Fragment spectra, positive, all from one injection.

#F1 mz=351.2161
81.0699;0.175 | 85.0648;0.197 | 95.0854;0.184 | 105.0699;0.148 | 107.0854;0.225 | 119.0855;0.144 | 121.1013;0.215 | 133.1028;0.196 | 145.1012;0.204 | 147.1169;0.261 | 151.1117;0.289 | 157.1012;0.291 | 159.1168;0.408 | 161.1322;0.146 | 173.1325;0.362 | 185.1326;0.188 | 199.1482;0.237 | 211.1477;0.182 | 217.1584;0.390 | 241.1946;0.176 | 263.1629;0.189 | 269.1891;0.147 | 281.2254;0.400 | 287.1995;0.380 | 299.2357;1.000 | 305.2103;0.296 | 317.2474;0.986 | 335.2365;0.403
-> Ion C20H31O5+, likely [M+H]+ of C20H30O5; structure open. Estimated probability 0.89. tR 4.3 min.
Annotated peaks: 305.2103 = C19H29O3+ (loss of CH2O2) | 287.1995 = C19H27O2+ (loss of CH2O2 + H2O) | 269.1891 = C19H25O+ (loss of CH6O4) | 263.1629 = C16H23O3+ (loss of C4H8O2) | 241.1946 = C18H25+ | 217.1584 = C15H21O+ | 199.1482 = C15H19+ | 185.1326 = C14H17+ | 173.1325 = C13H17+ | 161.1322 = C12H17+ | 159.1168 = C12H15+ | 157.1012 = C12H13+ | 151.1117 = C10H15O+ | 147.1169 = C11H15+ | 145.1012 = C11H13+ | 121.1013 = C9H13+ | 119.0855 = C9H11+ | 107.0854 = C8H11+ | 105.0699 = C8H9+ | 95.0854 = C7H11+ | 85.0648 = C5H9O+ | 81.0699 = C6H9+

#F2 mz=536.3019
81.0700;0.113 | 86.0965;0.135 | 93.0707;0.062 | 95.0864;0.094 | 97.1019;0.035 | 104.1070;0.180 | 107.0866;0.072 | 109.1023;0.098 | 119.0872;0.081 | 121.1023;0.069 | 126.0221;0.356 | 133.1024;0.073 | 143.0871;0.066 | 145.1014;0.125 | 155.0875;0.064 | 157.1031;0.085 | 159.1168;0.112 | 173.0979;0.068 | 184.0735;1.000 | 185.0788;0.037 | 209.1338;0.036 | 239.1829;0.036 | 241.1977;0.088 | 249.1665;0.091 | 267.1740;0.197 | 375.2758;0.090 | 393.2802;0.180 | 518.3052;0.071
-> By mass alone: 159.1168 C12H15+, 145.1014 C11H13+, 104.1070 C5H14NO+, 95.0864 C7H11+, 93.0707 C7H9+, 86.0965 C5H12N+, 81.0700 C6H9+. Commonly read as 104.1070 (choline), though other structures fit. tR 4.3 min.

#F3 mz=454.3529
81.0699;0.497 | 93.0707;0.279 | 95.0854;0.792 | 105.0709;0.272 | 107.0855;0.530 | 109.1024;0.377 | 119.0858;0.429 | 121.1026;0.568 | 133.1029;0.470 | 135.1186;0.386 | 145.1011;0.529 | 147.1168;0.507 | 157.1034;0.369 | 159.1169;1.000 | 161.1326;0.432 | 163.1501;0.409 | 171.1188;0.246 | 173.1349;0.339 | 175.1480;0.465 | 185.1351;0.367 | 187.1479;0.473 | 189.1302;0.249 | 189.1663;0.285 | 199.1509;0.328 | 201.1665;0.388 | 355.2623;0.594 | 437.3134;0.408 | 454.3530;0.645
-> Tentative composition C26H48NO5+. tR 4.3 min.

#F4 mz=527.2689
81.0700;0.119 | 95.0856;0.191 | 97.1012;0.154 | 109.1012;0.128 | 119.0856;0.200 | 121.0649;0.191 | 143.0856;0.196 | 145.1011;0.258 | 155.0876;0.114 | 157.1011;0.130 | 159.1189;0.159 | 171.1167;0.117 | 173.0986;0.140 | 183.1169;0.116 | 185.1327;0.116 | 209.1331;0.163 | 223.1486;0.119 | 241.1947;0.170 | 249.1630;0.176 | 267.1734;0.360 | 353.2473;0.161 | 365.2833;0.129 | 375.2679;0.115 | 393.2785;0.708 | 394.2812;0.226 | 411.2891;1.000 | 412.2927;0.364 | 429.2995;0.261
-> Ion C27H43O8S+, likely [M+H]+ of C27H42O8S; structure open. Estimated probability 0.76. tR 4.3 min.
Annotated peaks: 429.2995 = C27H41O4+ (loss of H2O4S) | 365.2833 = C26H37O+ | 353.2473 = C24H33O2+ | 267.1734 = C19H23O+ | 249.1630 = C19H21+ | 241.1947 = C18H25+ | 223.1486 = C17H19+ | 209.1331 = C16H17+ | 185.1327 = C14H17+ | 183.1169 = C14H15+ | 173.0986 = C9H17OS+ | 171.1167 = C13H15+ | 157.1011 = C12H13+ | 145.1011 = C11H13+ | 143.0856 = C11H11+ | 121.0649 = C8H9O+ | 119.0856 = C9H11+ | 109.1012 = C8H13+ | 97.1012 = C7H13+ | 95.0856 = C7H11+ | 81.0700 = C6H9+

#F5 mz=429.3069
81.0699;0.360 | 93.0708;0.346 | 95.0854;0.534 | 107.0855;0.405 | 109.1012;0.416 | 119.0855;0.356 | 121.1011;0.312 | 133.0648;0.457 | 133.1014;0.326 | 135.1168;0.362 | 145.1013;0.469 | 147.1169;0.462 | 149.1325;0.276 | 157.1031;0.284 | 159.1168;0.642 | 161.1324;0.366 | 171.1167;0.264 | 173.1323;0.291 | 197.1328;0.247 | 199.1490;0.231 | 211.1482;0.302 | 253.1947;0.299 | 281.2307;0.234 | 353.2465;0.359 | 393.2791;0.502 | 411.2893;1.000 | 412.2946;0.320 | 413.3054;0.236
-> Tentative composition C21H41N4O5+. The call may need more than this one scan. Estimated probability 0.57. tR 4.3 min.
Annotated peaks: 253.1947 = C19H25+ | 211.1482 = C16H19+ | 199.1490 = C15H19+ | 197.1328 = C15H17+ | 173.1323 = C13H17+ | 171.1167 = C13H15+ | 161.1324 = C12H17+ | 159.1168 = C12H15+ | 149.1325 = C11H17+ | 147.1169 = C11H15+ | 145.1013 = C11H13+ | 135.1168 = C10H15+ | 133.1014 = C10H13+ | 133.0648 = C9H9O+ | 121.1011 = C9H13+ | 119.0855 = C9H11+ | 109.1012 = C8H13+ | 107.0855 = C8H11+ | 95.0854 = C7H11+ | 93.0708 = C7H9+ | 81.0699 = C6H9+

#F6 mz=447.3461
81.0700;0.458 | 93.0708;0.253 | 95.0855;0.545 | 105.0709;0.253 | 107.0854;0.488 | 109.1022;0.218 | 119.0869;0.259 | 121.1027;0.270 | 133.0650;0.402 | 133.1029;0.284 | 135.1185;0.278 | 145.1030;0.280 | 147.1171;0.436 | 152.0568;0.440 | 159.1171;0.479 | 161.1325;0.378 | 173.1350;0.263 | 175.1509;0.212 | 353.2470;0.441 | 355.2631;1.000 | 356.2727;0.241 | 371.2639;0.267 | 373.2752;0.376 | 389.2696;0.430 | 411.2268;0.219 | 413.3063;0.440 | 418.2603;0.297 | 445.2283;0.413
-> Tentative composition C28H47O4+. A better scan would help confirm this. tR 4.4 min.

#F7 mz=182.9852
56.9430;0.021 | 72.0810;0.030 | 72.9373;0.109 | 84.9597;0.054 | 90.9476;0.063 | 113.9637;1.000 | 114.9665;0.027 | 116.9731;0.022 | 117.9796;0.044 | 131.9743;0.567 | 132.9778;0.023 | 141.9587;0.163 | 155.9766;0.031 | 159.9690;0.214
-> Reads as inorganic or metal-containing ion. Estimated probability 0.80. tR 4.3 min.

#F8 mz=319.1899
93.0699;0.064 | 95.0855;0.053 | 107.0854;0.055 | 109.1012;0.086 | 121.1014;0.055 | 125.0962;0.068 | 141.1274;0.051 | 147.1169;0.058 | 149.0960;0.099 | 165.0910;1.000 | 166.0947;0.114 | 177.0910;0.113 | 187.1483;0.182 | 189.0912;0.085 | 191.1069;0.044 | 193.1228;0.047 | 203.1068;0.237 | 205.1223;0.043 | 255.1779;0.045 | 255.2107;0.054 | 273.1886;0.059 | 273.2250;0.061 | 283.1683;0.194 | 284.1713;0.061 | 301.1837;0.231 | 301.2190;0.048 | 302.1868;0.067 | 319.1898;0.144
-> Ion C19H27O4+, likely [M+H]+ of C19H26O4; structure open. Estimated probability 0.82. tR 4.4 min.
Structure candidates for C19H26O4 [M+H]+, most likely first: Cc1c(C)c2c(c(C)c1O)C=CC(C)(CCCC(C)C(=O)O)O2 (in silico), p=0.12 | something else, p=0.88
Annotated peaks: 319.1898 = C19H27O4+ (precursor) | 283.1683 = C19H23O2+ (loss of 2 H2O) | 205.1223 = C13H17O2+ | 203.1068 = C13H15O2+ | 193.1228 = C12H17O2+ | 191.1069 = C12H15O2+ | 189.0912 = C12H13O2+ | 187.1483 = C14H19+ | 177.0910 = C11H13O2+ | 165.0910 = C10H13O2+ | 149.0960 = C10H13O+ | 147.1169 = C11H15+ | 141.1274 = C9H17O+ | 125.0962 = C8H13O+ | 121.1014 = C9H13+ | 109.1012 = C8H13+ | 107.0854 = C8H11+ | 95.0855 = C7H11+ | 93.0699 = C7H9+

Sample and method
Species: Mus musculus
Acquired on: Q-Exactive
Preparation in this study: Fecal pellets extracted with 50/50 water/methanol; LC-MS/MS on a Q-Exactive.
Extract: 50/50 water/methanol
Treatment: room air control
Dose: 6 weeks
Material: feces
Setting: On counter
Time: collection 8
Genotype: LDLR knockout
Cage: 8
Medium: high-fat diet
Latitude and longitude as deposited: 32.84 N, 117.26 W
Project: Mouse Fecal Metabolites
